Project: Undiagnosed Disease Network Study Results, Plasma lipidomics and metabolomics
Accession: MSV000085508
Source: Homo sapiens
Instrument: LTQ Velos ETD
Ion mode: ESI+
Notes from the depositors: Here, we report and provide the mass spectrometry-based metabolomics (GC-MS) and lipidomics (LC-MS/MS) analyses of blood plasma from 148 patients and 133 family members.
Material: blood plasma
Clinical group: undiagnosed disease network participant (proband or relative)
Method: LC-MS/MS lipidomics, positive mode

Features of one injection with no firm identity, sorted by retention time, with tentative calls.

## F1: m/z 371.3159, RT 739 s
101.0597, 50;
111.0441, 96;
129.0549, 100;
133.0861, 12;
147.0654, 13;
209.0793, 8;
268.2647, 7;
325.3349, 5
[M+H]+ of C22H42O4; best candidate, uncertain: Di(2-ethylhexyl) adipate, CCCCC(CC)COC(=O)CCCCC(=O)OCC(CC)CCCC. Class: Fatty Acyls. (p = 0.67).
Candidates for C22H42O4 [M+H]+, with the chance of each: Di(2-ethylhexyl) adipate, CCCCC(CC)COC(=O)CCCCC(=O)OCC(CC)CCCC: 67%; Dioctyl adipate, CCCCCCCCOC(=O)CCCCC(=O)OCCCCCCCC: 11%; other: 22%
Peaks: 101.0597 = C5H9O2+; 111.0441 = C6H7O2+; 129.0549 = C6H9O3+; 147.0654 = C6H11O4+

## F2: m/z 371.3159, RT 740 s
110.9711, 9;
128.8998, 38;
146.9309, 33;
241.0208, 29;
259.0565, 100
Ion formula C22H43O4+; adduct and structure open. A better scan would help confirm this. Much of the strong signal is not assigned to this ion.

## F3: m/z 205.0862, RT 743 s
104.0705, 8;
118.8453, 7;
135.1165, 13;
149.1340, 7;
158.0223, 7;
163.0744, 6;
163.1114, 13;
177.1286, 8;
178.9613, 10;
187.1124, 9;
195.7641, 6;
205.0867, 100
Best ion formula, uncertain: C12H13O3+. A better scan would help confirm this.

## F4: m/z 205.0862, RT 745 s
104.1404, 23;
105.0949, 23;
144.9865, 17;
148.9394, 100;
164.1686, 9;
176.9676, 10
Best ion formula, uncertain: C12H13O3+. A better scan would help confirm this. Much of the strong signal is not assigned to this ion.

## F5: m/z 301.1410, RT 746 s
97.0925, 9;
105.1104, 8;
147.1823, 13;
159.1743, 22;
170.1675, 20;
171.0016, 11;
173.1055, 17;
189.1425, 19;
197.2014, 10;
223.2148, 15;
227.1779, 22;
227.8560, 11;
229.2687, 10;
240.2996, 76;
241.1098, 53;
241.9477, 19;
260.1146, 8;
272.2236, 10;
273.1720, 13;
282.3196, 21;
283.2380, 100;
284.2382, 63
Ion formula C16H22NaO4+; adduct and structure open. This ion alone may not settle the call. Much of the strong signal is not assigned to this ion.

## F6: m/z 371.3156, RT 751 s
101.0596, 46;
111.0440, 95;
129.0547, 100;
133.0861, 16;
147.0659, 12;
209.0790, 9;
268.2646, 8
[M+H]+ of C22H42O4; best candidate, uncertain: Di(2-ethylhexyl) adipate, CCCCC(CC)COC(=O)CCCCC(=O)OCC(CC)CCCC. (p = 0.67).
Candidates for C22H42O4 [M+H]+, with the chance of each: Di(2-ethylhexyl) adipate, CCCCC(CC)COC(=O)CCCCC(=O)OCC(CC)CCCC: 67%; Dioctyl adipate, CCCCCCCCOC(=O)CCCCC(=O)OCCCCCCCC: 11%; other: 22%
Peaks: 101.0596 = C5H9O2+; 111.0440 = C6H7O2+; 129.0547 = C6H9O3+; 147.0659 = C6H11O4+

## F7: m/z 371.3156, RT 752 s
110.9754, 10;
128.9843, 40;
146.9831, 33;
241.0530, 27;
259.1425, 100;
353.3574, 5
Ion formula C22H43O4+; adduct and structure open. A better scan would help confirm this. Much of the strong signal is not assigned to this ion.

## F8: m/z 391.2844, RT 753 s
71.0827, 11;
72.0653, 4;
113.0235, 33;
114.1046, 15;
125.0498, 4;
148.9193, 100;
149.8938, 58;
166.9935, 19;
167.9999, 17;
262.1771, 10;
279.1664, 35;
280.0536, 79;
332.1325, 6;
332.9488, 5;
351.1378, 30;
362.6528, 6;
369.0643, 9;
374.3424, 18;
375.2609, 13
Best ion formula, uncertain: C24H39O4+. A better scan would help confirm this. Much of the strong signal is not assigned to this ion.
